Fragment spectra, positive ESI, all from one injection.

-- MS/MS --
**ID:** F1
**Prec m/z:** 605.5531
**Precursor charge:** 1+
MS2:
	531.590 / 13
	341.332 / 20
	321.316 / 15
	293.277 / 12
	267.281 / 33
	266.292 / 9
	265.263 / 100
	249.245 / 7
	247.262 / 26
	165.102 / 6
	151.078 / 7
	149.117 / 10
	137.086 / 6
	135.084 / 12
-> Composition C39H73O4+; not identified further. A better scan would help confirm this. Some main peaks are unassigned, so the spectrum may be mixed. tR 1724 s.

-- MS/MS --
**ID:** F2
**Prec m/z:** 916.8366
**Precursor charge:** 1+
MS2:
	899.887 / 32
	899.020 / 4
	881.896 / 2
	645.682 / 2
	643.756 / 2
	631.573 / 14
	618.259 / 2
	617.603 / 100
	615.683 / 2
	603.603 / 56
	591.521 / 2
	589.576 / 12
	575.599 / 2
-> Ion formula probably C58H110NO6+. tR 1708 s.

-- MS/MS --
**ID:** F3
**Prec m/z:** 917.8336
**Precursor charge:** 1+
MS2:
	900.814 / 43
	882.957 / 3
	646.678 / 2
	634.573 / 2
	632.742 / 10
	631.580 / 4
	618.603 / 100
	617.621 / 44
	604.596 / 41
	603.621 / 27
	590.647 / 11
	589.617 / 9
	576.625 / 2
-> Ion formula probably C57H109N2O6+. Another ion of the same compound would help confirm this. tR 1705 s.

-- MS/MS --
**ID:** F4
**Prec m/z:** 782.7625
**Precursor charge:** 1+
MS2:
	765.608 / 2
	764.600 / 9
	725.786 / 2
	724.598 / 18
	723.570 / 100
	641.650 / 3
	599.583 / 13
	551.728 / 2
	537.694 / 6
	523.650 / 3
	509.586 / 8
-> Ion formula probably C49H100NO5+. A better scan would help confirm this. Some main peaks are unassigned, so the spectrum may be mixed. tR 1716 s.

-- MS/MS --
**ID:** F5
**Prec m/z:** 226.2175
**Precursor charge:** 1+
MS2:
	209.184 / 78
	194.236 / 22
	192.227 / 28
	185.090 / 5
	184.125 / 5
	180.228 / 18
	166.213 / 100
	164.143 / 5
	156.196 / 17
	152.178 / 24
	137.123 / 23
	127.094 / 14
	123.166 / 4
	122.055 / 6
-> Composition C14H28NO+; not identified further. A better scan would help confirm this. Some main peaks are unassigned, so the spectrum may be mixed. tR 1687 s.

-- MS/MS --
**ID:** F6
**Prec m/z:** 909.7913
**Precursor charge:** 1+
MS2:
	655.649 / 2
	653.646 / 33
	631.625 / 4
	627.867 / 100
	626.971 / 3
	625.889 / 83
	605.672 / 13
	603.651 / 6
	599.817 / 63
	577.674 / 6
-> Composition C57H106NaO6+; not identified further. A better scan would help confirm this. Some main peaks are unassigned, so the spectrum may be mixed. tR 1718 s.

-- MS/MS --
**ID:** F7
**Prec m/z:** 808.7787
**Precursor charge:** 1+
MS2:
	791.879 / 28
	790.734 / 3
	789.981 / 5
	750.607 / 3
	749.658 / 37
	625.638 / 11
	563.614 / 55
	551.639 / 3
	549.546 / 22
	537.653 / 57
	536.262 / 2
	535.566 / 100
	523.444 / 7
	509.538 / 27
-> Ion formula probably C51H102NO5+. tR 1712 s.

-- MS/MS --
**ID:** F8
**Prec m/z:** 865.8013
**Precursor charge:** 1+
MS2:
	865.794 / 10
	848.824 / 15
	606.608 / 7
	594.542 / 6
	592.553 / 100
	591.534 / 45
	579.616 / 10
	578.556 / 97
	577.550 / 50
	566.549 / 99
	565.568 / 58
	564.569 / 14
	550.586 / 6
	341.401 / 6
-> Ion formula probably C53H105N2O6+. A better scan would help confirm this. tR 1701 s.

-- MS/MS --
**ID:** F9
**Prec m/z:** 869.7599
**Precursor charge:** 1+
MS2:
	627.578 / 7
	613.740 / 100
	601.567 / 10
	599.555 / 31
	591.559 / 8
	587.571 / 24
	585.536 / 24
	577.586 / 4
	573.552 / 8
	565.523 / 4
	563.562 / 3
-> Ion formula probably C56H101O6+. A better scan would help confirm this. tR 1710 s.

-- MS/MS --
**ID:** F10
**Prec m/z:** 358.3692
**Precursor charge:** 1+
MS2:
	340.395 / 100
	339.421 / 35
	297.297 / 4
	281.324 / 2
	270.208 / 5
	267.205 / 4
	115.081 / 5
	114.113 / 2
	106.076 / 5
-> Ion formula probably C22H48NO2+. Some main peaks are unassigned, so the spectrum may be mixed. tR 1683 s.

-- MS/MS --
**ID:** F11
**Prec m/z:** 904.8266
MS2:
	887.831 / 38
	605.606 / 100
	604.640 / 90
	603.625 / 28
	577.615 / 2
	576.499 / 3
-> Composition C57H108NO6+; not identified further. What was isolated is the M+2 isotope of that ion. tR 1695 s.

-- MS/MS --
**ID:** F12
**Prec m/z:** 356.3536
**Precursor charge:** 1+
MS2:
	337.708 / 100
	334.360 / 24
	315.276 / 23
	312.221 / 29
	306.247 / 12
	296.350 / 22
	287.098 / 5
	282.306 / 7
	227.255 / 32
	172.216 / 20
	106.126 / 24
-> Ion formula probably C22H46NO2+. tR 1713 s.

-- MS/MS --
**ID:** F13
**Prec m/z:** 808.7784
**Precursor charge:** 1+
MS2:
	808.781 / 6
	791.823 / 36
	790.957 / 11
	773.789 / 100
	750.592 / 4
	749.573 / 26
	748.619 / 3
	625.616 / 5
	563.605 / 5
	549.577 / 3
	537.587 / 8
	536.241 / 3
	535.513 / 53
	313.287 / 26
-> Ion formula probably C51H102NO5+. Some main peaks are unassigned, so the spectrum may be mixed. tR 1689 s.

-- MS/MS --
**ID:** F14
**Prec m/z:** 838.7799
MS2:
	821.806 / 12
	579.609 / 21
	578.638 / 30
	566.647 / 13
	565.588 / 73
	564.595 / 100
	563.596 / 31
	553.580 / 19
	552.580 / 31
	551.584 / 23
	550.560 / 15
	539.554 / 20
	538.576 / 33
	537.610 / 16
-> Ion formula probably C52H102NO6+. What was isolated is the M+2 isotope of that ion. tR 1684 s.

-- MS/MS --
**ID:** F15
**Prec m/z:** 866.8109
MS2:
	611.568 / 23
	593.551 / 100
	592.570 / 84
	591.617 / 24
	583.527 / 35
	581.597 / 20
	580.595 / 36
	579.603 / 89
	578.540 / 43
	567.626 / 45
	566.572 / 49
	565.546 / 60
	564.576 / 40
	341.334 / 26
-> Ion formula probably C54H106NO6+. What was isolated is the M+2 isotope of that ion. tR 1710 s.

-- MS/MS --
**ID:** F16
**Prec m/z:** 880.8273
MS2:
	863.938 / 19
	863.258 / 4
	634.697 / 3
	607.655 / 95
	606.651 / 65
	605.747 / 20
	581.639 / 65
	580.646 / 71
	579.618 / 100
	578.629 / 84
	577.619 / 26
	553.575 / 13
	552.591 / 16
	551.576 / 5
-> Ion formula probably C55H108NO6+. What was isolated is the M+2 isotope of that ion. tR 1721 s.

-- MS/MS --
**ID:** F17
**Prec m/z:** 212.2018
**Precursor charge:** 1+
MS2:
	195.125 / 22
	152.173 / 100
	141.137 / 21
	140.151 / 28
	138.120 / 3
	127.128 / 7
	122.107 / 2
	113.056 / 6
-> Ion formula probably C13H26NO+. Some main peaks are unassigned, so the spectrum may be mixed. tR 1727 s.

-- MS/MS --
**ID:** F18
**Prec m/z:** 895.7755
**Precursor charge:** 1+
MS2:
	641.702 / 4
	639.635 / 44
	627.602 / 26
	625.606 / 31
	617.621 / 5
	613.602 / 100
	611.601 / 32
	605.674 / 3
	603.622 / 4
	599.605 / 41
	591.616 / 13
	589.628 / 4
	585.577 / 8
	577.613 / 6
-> Composition C56H104NaO6+; not identified further. A better scan would help confirm this. tR 1709 s.

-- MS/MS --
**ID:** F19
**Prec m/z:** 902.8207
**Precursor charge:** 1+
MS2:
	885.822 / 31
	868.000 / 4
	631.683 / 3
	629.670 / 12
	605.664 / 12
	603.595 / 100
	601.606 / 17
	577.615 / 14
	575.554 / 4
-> Composition C57H108NO6+; not identified further. A better scan would help confirm this. tR 1700 s.

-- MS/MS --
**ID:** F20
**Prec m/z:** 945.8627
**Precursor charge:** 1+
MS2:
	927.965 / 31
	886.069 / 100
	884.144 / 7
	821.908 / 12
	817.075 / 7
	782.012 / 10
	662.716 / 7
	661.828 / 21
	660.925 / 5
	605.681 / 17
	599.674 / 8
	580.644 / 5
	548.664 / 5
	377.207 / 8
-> Ion formula probably C59H113N2O6+. Another ion of the same compound would help confirm this. tR 1720 s.

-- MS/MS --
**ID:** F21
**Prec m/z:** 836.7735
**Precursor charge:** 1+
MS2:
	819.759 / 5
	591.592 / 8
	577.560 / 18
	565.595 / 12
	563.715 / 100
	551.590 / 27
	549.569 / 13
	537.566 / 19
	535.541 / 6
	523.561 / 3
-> Ion formula probably C52H102NO6+. tR 1686 s.

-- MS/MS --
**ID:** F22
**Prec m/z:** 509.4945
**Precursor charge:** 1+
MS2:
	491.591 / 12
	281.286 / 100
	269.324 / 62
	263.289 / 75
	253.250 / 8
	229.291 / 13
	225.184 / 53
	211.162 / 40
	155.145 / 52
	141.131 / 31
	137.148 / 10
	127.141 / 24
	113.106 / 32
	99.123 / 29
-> Ion formula probably C33H65O3+. Some main peaks are unassigned, so the spectrum may be mixed. tR 1715 s.

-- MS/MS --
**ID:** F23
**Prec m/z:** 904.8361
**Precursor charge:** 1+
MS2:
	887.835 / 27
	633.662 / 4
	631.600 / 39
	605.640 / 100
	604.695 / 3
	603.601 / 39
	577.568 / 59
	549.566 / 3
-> Ion formula probably C57H110NO6+. tR 1717 s.

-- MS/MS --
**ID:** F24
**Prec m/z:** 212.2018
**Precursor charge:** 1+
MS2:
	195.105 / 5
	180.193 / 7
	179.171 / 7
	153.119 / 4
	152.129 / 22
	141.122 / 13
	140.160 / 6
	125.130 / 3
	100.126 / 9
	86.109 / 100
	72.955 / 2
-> Ion formula probably C13H26NO+. tR 1687 s.

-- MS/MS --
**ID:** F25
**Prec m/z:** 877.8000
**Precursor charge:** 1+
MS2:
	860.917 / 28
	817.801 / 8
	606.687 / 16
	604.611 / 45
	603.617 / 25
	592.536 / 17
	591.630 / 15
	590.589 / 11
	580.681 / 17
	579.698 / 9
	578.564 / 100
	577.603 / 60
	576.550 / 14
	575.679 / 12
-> Ion formula probably C54H105N2O6+. A better scan would help confirm this. tR 1685 s.

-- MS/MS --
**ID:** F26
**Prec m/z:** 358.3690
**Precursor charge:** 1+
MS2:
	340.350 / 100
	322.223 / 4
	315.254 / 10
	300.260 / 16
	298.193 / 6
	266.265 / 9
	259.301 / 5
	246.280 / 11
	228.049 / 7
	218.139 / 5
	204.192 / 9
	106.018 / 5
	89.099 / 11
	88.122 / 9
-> Ion formula probably C22H48NO2+. tR 1716 s.

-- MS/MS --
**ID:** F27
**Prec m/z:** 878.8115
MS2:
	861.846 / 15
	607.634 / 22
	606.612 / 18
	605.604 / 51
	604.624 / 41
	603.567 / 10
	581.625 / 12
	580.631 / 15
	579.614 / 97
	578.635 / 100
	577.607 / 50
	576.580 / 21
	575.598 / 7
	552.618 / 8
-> Composition C55H106NO6+; not identified further. What was isolated is the M+2 isotope of that ion. tR 1703 s.

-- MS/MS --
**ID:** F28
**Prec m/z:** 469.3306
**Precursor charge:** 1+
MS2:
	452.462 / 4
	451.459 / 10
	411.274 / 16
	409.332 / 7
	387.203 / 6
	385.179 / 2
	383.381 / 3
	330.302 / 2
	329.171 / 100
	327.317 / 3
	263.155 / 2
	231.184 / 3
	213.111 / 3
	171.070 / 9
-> Ion formula probably C28H46NaO4+. tR 1689 s.

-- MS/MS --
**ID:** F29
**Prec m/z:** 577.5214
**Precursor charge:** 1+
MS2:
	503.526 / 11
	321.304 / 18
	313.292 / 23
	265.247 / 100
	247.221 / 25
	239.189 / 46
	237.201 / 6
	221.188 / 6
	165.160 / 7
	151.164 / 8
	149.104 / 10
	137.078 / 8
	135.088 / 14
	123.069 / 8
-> Ion formula probably C37H69O4+. A better scan would help confirm this. Some main peaks are unassigned, so the spectrum may be mixed. tR 1697 s.

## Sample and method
Organism: Homo sapiens
Acquired on: LTQ Orbitrap Velos
Material: cells
Strain: HEK293T
Treatment: viral protein NSP5 C145A mutant plasmid
Time: 48 h
Project: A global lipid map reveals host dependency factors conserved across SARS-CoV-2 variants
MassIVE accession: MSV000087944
